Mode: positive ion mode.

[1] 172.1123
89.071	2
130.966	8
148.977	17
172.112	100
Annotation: Likely inorganic or metal-containing ion. This scan alone may not settle the call. tR 3.1 min.

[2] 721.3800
95.049	29	C6H7O+
97.065	10	C6H9O+
111.081	5	C7H11O+
133.101	4	C10H13+
135.080	7	C9H11O+
147.118	7	C11H15+
151.113	5	C10H15O+
161.096	10	C11H13O+
188.781	5
189.127	7	C13H17O+
197.133	6	C15H17+
274.140	5
283.206	5	C20H27O+
420.050	5
421.273	6	C28H37O3+
463.283	39
481.295	100	C30H41O5+
Annotation: Likely Cucurbitacin B 2-O-beta-D-glucoside, CC(=O)OC(C)(C)C=CC(=O)C(C)(O)C1C(O)CC2(C)C3CC=C4C(CC(OC5OC(CO)C(O)C(O)C5O)C(=O)C4(C)C)C3(C)C(=O)CC12C or a close isomer (C38H56O13, [M+H]+). Likely class: Steroids and steroid derivatives. tR 3.7 min.
Candidates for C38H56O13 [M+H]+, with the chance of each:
Cucurbitacin B 2-O-beta-D-glucoside, CC(=O)OC(C)(C)C=CC(=O)C(C)(O)C1C(O)CC2(C)C3CC=C4C(CC(OC5OC(CO)C(O)C(O)C5O)C(=O)C4(C)C)C3(C)C(=O)CC12C 15%
none of these 85%

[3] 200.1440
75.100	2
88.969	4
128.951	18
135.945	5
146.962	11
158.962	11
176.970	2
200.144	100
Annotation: Likely inorganic or metal-containing ion. tR 3.0 min.

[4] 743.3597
351.140	18
683.341	100	C36H52NaO11+
743.362	45	precursor
Annotation: Tentatively Cucurbitacin B 2-O-beta-D-glucoside, CC(=O)OC(C)(C)C=CC(=O)C(C)(O)C1C(O)CC2(C)C3CC=C4C(CC(OC5OC(CO)C(O)C(O)C5O)C(=O)C4(C)C)C3(C)C(=O)CC12C or a related isomer (C38H56O13, [M+Na]+). Likely class: Steroids and steroid derivatives. tR 3.6 min.
Candidates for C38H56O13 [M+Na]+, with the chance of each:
Cucurbitacin B 2-O-beta-D-glucoside, CC(=O)OC(C)(C)C=CC(=O)C(C)(O)C1C(O)CC2(C)C3CC=C4C(CC(OC5OC(CO)C(O)C(O)C5O)C(=O)C4(C)C)C3(C)C(=O)CC12C 12%
none of these 88%

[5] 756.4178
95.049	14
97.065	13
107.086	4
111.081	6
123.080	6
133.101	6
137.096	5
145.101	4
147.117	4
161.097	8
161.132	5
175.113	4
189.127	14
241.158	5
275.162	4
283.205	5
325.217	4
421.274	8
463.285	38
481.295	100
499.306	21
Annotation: Tentative composition C38H62NO14+. Much of the strong signal is not assigned to this ion. tR 3.5 min.

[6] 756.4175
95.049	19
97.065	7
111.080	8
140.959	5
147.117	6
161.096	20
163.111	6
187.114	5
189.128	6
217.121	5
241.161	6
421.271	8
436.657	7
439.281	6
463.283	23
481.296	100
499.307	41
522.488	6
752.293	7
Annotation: Likely formula C38H58O14 ([M+NH4]+, ion C38H62NO14+). tR 3.4 min.

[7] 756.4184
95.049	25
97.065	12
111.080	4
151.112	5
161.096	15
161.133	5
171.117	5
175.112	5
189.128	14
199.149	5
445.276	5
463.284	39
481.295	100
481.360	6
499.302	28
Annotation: Likely formula C38H58O14 ([M+NH4]+, ion C38H62NO14+). tR 3.6 min.

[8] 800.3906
97.065	5	C6H9O+
111.080	56	C7H11O+
122.027	16	C3H8NO2S+
123.080	5	C8H11O+
135.080	4	C9H11O+
137.096	6	C9H13O+
139.075	17	C8H11O2+
145.101	5	C11H13+
165.091	5	C10H13O2+
171.117	5	C13H15+
183.117	6	C14H15+
189.128	12	C13H17O+
297.187	5
315.194	4
323.199	5
341.211	6	C22H29O3+
369.203	21
387.217	15	C23H31O5+
463.283	4	C30H39O4+
481.296	37	C30H41O5+
499.306	100	C30H43O6+
661.359	6	C36H53O11+
Annotation: Likely formula C39H61NO14S ([M+H]+, ion C39H62NO14S+). Likely class: Steroids and steroid derivatives. tR 2.8 min.
Candidates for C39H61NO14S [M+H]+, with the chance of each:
CC1(C)C(=O)C(OC2OC(CO)C(O)C(O)C2O)CC2C1=CCC1C2(C)C(=O)CC2(C)C(C(C)(O)C(=O)CC(SCC(N)C(=O)O)C(C)(C)O)C(O)CC12C (in silico) 14%
none of these 86%

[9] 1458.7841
95.049	13	C6H7O+
97.065	11	C6H9O+
111.081	9	C7H11O+
161.096	11	C11H13O+
175.111	6	C12H15O+
189.128	10	C13H17O+
421.276	7
463.284	38	C30H39O4+
481.295	100	C30H41O5+
499.305	53	C30H43O6+
Annotation: Tentatively Cucurbitacin B 2-O-beta-D-glucoside, CC(=O)OC(C)(C)C=CC(=O)C(C)(O)C1C(O)CC2(C)C3CC=C4C(CC(OC5OC(CO)C(O)C(O)C5O)C(=O)C4(C)C)C3(C)C(=O)CC12C or a related isomer (C38H56O13, [2M+NH4]+). This ion alone may not settle the call. tR 3.7 min.

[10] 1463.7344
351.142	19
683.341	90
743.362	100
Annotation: Tentative composition C76H112NaO26+. Much of the strong signal is not assigned to this ion. tR 3.7 min.

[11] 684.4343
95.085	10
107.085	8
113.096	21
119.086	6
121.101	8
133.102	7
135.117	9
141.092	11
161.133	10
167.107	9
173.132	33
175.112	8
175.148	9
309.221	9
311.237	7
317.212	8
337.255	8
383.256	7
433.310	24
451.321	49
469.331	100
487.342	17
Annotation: Likely formula C36H58O11 ([M+NH4]+, ion C36H62NO11+). Much of the strong signal is not assigned to this ion. tR 2.9 min.

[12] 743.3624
351.140	13
683.340	100	C36H52NaO11+
743.362	42	precursor
Annotation: Likely Cucurbitacin B 2-O-beta-D-glucoside, CC(=O)OC(C)(C)C=CC(=O)C(C)(O)C1C(O)CC2(C)C3CC=C4C(CC(OC5OC(CO)C(O)C(O)C5O)C(=O)C4(C)C)C3(C)C(=O)CC12C or a close isomer (C38H56O13, [M+Na]+). tR 3.5 min.
Candidates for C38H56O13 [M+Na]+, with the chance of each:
Cucurbitacin B 2-O-beta-D-glucoside, CC(=O)OC(C)(C)C=CC(=O)C(C)(O)C1C(O)CC2(C)C3CC=C4C(CC(OC5OC(CO)C(O)C(O)C5O)C(=O)C4(C)C)C3(C)C(=O)CC12C 24%
CC(=O)OC(C)(C)C=CC(=O)C(C)(O)C1C(OC2OC(CO)C(O)C(O)C2O)CC2(C)C3CC=C4C(CC(O)C(=O)C4(C)C)C3(C)C(=O)CC12C 5%
none of these 71%

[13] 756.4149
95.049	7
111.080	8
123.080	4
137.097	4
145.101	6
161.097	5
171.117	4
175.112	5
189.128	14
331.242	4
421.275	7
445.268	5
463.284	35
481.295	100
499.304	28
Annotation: Likely formula C38H58O14 ([M+NH4]+, ion C38H62NO14+). Much of the strong signal is not assigned to this ion. tR 3.5 min.

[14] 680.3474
97.065	9	C6H9O+
109.101	7	C8H13+
111.081	57	C7H11O+
123.081	15	C8H11O+
135.081	10	C9H11O+
137.096	9	C9H13O+
139.075	22	C8H11O2+
165.091	17	C10H13O2+
171.117	7	C13H15+
174.059	20	C7H12NO2S+
183.117	13	C14H15+
187.112	8	C13H15O+
189.128	9	C13H17O+
283.170	10	C19H23O2+
315.196	10	C20H27O3+
323.200	11	C22H27O2+
341.212	12	C22H29O3+
369.206	28	C23H29O4+
387.217	31	C23H31O5+
481.295	50	C30H41O5+
499.306	100	C30H43O6+
602.315	18	C33H48NO7S+
Annotation: Tentative composition C35H54NO10S+. This ion alone may not settle the call. tR 3.4 min.

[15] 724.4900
79.055	22	C6H7+
81.070	13	C6H9+
93.070	27	C7H9+
95.086	22	C7H11+
107.086	7	C8H11+
109.101	6	C8H13+
120.123	5
121.101	23	C9H13+
133.101	5	C10H13+
135.117	9	C10H15+
161.977	5
488.778	7
595.472	100
Annotation: Tentative composition C40H71NO8P+. tR 4.4 min.

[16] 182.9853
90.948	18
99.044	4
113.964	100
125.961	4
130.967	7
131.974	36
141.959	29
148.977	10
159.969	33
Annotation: Likely inorganic or metal-containing ion. tR 4.5 min.

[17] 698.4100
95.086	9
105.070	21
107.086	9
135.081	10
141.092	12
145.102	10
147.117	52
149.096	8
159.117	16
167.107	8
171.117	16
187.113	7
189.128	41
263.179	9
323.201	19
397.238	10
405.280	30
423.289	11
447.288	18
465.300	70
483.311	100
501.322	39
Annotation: Ion formula C36H60NO12+; adduct and structure open. tR 3.3 min.

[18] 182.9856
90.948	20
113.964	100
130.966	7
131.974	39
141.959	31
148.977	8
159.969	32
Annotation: Likely inorganic or metal-containing ion. tR 4.6 min.

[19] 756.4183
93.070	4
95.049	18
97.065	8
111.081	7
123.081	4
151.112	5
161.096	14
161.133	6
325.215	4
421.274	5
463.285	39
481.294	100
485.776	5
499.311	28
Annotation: Likely formula C38H58O14 ([M+NH4]+, ion C38H62NO14+). Much of the strong signal is not assigned to this ion. tR 3.3 min.

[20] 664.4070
107.086	12	C8H11+
109.101	40	C8H13+
147.117	16	C11H15+
149.096	13	C10H13O+
161.133	12	C12H17+
171.117	9	C13H15+
175.111	12	C12H15O+
189.128	30	C13H17O+
199.148	9	C15H19+
225.164	11	C17H21+
259.169	16	C17H23O2+
283.205	11	C20H27O+
307.206	15	C22H27O+
325.217	35	C22H29O2+
343.227	14	C22H31O3+
367.227	18	C24H31O3+
385.238	24	C24H33O4+
407.295	22	C28H39O2+
423.290	13	C28H39O3+
425.305	24	C28H41O3+
449.305	32
467.316	100	C30H43O4+
Annotation: Likely formula C36H54O10 ([M+NH4]+, ion C36H58NO10+). tR 4.1 min.
Candidates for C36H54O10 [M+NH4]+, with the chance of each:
CC(C)=CC1CC(C)(O)C2C(CC3(C)C4CC=C5C(CC(OC6OC(CO)C(O)C(O)C6O)C(=O)C5(C)C)C4(C)C(=O)CC23C)O1 (in silico) 12%
none of these 88%

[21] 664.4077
95.086	7	C7H11+
107.085	10	C8H11+
109.101	72	C8H13+
133.101	6	C10H13+
135.081	25	C9H11O+
147.117	11	C11H15+
149.096	32	C10H13O+
159.117	7	C12H15+
175.112	14	C12H15O+
189.128	26	C13H17O+
267.173	6
283.203	6
319.228	10	C20H31O3+
325.217	39	C22H29O2+
367.226	12
385.238	30	C24H33O4+
425.305	26	C28H41O3+
449.304	26
467.317	100	C30H43O4+
563.339	9
Annotation: Likely formula C36H54O10 ([M+NH4]+, ion C36H58NO10+). Likely class: Steroids and steroid derivatives. tR 3.9 min.
Candidates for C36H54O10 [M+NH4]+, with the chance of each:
CC(C)=CC1CC(C)(O)C2C(CC3(C)C4CC=C5C(CC(OC6OC(CO)C(O)C(O)C6O)C(=O)C5(C)C)C4(C)C(=O)CC23C)O1 (in silico) 12%
none of these 88%

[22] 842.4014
97.065	13	C6H9O+
111.081	89	C7H11O+
123.080	23	C8H11O+
135.081	12	C9H11O+
137.096	13	C9H13O+
139.075	30	C8H11O2+
165.091	25	C10H13O2+
174.059	23	C7H12NO2S+
183.117	15	C14H15+
187.112	16	C13H15O+
189.127	17	C13H17O+
283.169	13	C19H23O2+
315.196	12	C20H27O3+
323.200	14	C22H27O2+
341.211	12	C22H29O3+
369.206	27	C23H29O4+
387.217	23	C23H31O5+
481.295	54	C30H41O5+
499.306	100	C30H43O6+
602.316	17
661.357	17
680.349	12	C31H54NO15+
Annotation: Tentative composition C41H64NO15S+. tR 3.0 min.

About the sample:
Species: Cucumis melo
Acquired on: Q Exactive
Time: 5 days
Treatment: uninoculated control
Material: root, end section
Project: bacterized roots
Keywords: Bacterized melon roots
Repository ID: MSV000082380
